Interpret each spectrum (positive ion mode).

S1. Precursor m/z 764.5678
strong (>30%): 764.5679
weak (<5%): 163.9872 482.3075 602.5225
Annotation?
A weak lead: HexCer 36:2;O3, C42H79NO9, [M+Na]+. Another ion of the same compound would help confirm this. (p = 0.69). Observed at 438 s.
Assigned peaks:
- 482.3075 C24H45NNaO7+
- 764.5679 C42H79NNaO9+ precursor

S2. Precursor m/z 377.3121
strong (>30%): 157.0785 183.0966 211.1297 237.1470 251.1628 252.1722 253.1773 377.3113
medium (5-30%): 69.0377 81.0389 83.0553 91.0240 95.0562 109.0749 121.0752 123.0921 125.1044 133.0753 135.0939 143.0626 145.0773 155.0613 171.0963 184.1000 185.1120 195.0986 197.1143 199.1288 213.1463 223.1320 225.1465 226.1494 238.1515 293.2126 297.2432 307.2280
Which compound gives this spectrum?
Fragments with one fitting formula: 133.0753 C8H9N2+, 123.0921 C7H11N2+, 121.0752 C7H9N2+. Observed at 434 s.

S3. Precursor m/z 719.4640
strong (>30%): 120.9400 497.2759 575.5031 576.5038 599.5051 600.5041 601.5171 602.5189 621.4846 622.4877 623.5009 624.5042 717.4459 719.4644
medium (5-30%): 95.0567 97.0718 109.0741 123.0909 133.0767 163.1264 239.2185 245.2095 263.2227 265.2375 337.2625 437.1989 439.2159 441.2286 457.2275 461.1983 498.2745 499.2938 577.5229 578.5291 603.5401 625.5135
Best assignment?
Ion formula probably C39H69NaO8P+. A better scan would help confirm this. Observed at 455 s.

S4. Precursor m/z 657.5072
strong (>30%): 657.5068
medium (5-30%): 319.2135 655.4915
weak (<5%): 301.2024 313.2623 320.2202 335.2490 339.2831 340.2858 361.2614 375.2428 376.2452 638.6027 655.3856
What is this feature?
Ion formula probably C39H70NaO6+. This spectrum alone may not be enough to confirm it. Observed at 452 s.

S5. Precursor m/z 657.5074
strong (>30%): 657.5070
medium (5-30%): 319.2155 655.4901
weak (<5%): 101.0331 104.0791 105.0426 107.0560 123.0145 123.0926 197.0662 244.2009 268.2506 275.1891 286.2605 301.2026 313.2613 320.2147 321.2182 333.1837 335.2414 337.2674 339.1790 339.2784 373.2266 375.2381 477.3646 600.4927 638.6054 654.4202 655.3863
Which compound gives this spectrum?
Formula candidates: C36H69N2O8+, score 0.21. Observed at 450 s.

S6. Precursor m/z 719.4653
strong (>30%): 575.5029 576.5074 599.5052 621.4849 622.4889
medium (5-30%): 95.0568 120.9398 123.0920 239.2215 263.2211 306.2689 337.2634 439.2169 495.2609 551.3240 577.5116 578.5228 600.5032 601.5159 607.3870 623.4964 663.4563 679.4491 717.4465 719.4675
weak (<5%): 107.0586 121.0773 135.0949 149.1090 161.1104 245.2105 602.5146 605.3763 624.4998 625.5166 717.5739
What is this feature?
Ion formula probably C39H69NaO8P+. A better scan would help confirm this. Observed at 447 s.

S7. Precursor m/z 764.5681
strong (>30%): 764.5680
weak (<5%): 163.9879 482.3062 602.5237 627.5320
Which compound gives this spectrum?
A weak lead: HexCer 36:2;O3, C42H79NO9, [M+Na]+. Another ion of the same compound would help confirm this. (p = 0.68). Observed at 440 s.
Assigned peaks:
- 482.3062 C24H45NNaO7+
- 764.5680 C42H79NNaO9+ precursor

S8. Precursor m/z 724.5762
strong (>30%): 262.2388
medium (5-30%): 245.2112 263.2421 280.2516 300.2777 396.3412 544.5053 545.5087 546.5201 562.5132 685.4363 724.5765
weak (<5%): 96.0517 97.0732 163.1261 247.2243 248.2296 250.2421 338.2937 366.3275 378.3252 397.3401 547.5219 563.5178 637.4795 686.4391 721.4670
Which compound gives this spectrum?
A weak lead: HexCer 36:2;O3, C42H79NO9, [M+H-H2O]+. (p = 0.53). Observed at 439 s.
Assigned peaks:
- 245.2112 C14H29O3+
- 262.2388 C14H32NO3+
- 724.5765 C42H78NO8+ precursor

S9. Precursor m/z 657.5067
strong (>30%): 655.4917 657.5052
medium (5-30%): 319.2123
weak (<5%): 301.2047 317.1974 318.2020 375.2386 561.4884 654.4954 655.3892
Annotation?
Formula candidates: C36H69N2O8+, score 0.33. Observed at 454 s.

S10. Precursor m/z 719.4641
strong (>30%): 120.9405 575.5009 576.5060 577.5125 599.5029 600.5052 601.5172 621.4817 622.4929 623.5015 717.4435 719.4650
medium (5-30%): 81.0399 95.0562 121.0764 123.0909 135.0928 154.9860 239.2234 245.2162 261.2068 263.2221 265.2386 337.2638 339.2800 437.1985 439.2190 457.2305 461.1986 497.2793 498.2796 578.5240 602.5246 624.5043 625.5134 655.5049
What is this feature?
Ion formula probably C39H69NaO8P+. A better scan would help confirm this. Observed at 454 s.

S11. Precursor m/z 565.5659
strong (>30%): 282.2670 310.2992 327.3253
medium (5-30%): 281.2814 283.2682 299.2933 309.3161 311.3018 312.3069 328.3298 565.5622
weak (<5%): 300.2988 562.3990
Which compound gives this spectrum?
Formula candidates: C36H73N2O2+, score 0.17. Observed at 444 s.

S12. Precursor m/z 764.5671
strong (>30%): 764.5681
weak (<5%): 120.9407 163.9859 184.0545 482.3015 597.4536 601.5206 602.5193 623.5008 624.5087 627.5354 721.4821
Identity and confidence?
Ion formula probably C42H79NNaO9+. Observed at 437 s.

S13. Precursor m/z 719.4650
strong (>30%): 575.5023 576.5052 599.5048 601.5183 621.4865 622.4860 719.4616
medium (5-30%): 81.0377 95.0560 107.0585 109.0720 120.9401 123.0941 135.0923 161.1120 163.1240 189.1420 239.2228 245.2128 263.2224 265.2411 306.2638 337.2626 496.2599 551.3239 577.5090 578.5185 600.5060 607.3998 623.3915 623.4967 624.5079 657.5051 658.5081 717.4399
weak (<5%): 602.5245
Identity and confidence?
C39H69NaO8P+; most likely C39H69O8P as [M+Na]+. No structure assigned. Likely class: Glycerophospholipids. A better scan would help confirm this. (p = 0.78). Observed at 449 s.
Assigned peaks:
- 263.2224 C14H31O4+
- 621.4865 C39H66NaO4+
- 624.5079 C39H69NaO4+•
- 719.4616 C39H69NaO8P+ precursor

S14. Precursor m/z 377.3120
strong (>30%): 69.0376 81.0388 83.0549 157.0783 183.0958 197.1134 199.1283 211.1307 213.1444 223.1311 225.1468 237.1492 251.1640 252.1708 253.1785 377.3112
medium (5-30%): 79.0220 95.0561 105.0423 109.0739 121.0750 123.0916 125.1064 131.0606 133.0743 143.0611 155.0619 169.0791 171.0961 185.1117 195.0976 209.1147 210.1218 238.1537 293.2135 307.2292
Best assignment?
Fragments with one fitting formula: 131.0606 C8H7N2+, 123.0916 C7H11N2+. Observed at 435 s.

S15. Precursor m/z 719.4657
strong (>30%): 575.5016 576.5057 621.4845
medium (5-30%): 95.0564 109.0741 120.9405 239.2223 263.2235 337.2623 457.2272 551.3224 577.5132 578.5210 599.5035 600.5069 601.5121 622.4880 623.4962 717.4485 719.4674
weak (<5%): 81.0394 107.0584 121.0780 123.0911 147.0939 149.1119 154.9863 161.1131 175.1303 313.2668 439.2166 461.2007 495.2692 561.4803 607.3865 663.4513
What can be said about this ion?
Ion formula probably C39H69NaO8P+. A better scan would help confirm this. Observed at 445 s.

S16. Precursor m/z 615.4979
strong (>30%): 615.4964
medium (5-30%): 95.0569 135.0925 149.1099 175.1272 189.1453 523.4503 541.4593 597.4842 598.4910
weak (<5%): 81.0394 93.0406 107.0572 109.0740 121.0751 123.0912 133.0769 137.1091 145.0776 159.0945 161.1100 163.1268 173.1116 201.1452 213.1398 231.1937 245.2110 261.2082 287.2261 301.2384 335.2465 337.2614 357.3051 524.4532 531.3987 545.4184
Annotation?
Precursor loses H2O to 597.4842. Fragments with one fitting formula: 123.0912 C7H11N2+. Observed at 434 s.

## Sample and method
Species: Ramaria gelatonosa var. oregonensis
Acquired on: impact HD
Material: mushroom fruiting body tissue
Setting: wild collected, mushroom festival, rural
Extract: methanol
Dataset: Mount Pisgah Mushrooms 2019 Samples
Tags: Mushrooms, Mount Pisgah
